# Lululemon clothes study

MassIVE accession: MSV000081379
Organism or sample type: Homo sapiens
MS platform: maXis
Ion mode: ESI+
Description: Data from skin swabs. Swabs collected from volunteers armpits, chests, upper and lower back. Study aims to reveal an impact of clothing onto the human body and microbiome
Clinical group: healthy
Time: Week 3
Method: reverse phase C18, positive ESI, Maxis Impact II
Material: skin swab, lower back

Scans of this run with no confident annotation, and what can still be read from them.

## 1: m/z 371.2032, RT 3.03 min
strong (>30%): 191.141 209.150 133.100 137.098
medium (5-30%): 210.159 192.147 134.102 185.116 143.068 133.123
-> Ion formula C19H31O7+; adduct and structure open. A better scan would help confirm this. Some main peaks are unassigned, so the spectrum may be mixed.

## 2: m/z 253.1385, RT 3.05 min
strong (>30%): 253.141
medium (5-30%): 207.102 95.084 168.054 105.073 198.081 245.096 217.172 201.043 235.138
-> Best ion formula, uncertain: C12H22NaO4+. A better scan would help confirm this.

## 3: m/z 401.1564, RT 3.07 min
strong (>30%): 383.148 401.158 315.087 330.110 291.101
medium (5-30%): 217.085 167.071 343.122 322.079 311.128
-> Tentatively syringaresinol, COc1cc(C2OCC3C(c4cc(OC)c(O)c(OC)c4)OCC23)cc(OC)c1O (C22H26O8, [M+H-H2O]+). (p = 0.52).
Assigned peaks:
- m/z 401.158 precursor
- m/z 383.148 C22H23O6+ loss of H2O
- m/z 315.087 C17H15O6+ loss of C5H10O
- m/z 311.128 C19H19O4+ loss of C3H6O3
- m/z 291.101 C19H15O3+
- m/z 217.085 C13H13O3+
- m/z 167.071 C9H11O3+
Ranked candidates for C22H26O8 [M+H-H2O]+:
- syringaresinol, COc1cc(C2OCC3C(c4cc(OC)c(O)c(OC)c4)OCC23)cc(OC)c1O, p=52%
- not listed, p=48%

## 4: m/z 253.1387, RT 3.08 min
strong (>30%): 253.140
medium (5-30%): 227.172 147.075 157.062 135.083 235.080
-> Best ion formula, uncertain: C12H22NaO4+. A better scan would help confirm this.

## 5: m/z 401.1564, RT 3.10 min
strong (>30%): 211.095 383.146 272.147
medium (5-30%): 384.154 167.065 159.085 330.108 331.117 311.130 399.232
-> Best ion formula, uncertain: C22H25O7+. A better scan would help confirm this. (p = 0.82).
Assigned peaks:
- m/z 383.146 C22H23O6+ loss of H2O
- m/z 331.117 C18H19O6+ loss of C4H6O
- m/z 311.130 C19H19O4+ loss of C3H6O3
- m/z 211.095 C11H15O4+

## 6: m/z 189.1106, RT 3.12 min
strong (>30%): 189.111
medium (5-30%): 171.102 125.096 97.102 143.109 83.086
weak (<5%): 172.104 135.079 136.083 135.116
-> Tentatively Azelaic acid, O=C(O)CCCCCCCC(=O)O (C9H16O4, [M+H]+). Class: Fatty Acyls. (p = 0.67).
Assigned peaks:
- m/z 189.111 precursor
- m/z 171.102 C9H15O3+ loss of H2O
- m/z 143.109 C8H15O2+ loss of CH2O2
- m/z 135.079 C9H11O+ loss of 3 H2O
- m/z 125.096 C8H13O+ loss of CH2O2 + H2O
- m/z 97.102 C7H13+ loss of C2H4O4
- m/z 83.086 C6H11+
Ranked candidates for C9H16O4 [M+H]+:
- Azelaic acid, O=C(O)CCCCCCCC(=O)O, p=67%
- not listed, p=33%

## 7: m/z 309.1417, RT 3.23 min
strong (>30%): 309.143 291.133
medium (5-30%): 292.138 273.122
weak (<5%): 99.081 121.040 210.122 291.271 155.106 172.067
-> Ion C15H21N2O5+, likely [M+H]+ of C15H20N2O5; structure open. (p = 0.78).
Assigned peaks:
- m/z 309.143 precursor
- m/z 291.133 C15H19N2O4+ loss of H2O
- m/z 273.122 C15H17N2O3+ loss of 2 H2O
- m/z 155.106 C9H15O2+
- m/z 121.040 C6H5N2O+
- m/z 99.081 C6H11O+

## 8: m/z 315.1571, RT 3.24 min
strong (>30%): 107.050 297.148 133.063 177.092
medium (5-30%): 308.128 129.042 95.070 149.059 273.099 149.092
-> Ion C19H23O4+, likely [M+H]+ of C19H22O4; structure open.

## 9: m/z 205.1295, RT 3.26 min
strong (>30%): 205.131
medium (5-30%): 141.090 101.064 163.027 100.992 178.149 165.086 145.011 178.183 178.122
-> Best ion formula, uncertain: C10H18N2NaO+. A better scan would help confirm this.

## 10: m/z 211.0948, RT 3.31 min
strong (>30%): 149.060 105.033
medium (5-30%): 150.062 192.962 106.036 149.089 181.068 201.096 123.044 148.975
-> Likely 2-(2-Hydroxyethoxy)ethyl benzoate, O=C(OCCOCCO)c1ccccc1 (C11H14O4, [M+H]+). Class: Benzene and substituted derivatives. A better scan would help confirm this. (p = 0.76).
Assigned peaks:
- m/z 149.060 C9H9O2+ (*CCOC(=O)c1ccccc1)
- m/z 123.044 C7H7O2+ (*OC(=O)c1ccccc1)
- m/z 105.033 C7H5O+ benzoyl
Ranked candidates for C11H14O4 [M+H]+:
- 2-(2-Hydroxyethoxy)ethyl benzoate, O=C(OCCOCCO)c1ccccc1, p=76%
- not listed, p=24%

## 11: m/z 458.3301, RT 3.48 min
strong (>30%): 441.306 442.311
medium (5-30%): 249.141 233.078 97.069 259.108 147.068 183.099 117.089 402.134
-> Mass differences fit NH3 to 441.306.

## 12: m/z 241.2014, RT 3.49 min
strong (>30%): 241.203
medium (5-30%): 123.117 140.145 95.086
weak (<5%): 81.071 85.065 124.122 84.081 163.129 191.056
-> Small ions: 140.145 C9H18N+, 84.081 C5H10N+, 81.071 C6H9+. Tentative formulas, best first: C12H25N4O+ (score 0.17, explains 50%).

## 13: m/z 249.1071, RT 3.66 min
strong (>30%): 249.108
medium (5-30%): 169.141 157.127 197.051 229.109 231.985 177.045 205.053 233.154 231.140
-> Best ion formula, uncertain: C12H18NaO4+. This ion alone may not settle the call.

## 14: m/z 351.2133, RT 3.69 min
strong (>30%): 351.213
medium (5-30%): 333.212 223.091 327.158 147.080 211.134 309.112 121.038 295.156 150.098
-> Best ion formula, uncertain: C20H31O5+. A better scan would help confirm this. Some main peaks are unassigned, so the spectrum may be mixed.

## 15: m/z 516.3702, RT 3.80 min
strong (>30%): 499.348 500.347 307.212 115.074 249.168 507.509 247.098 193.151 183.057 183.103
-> Mass differences fit NH3 to 499.348.
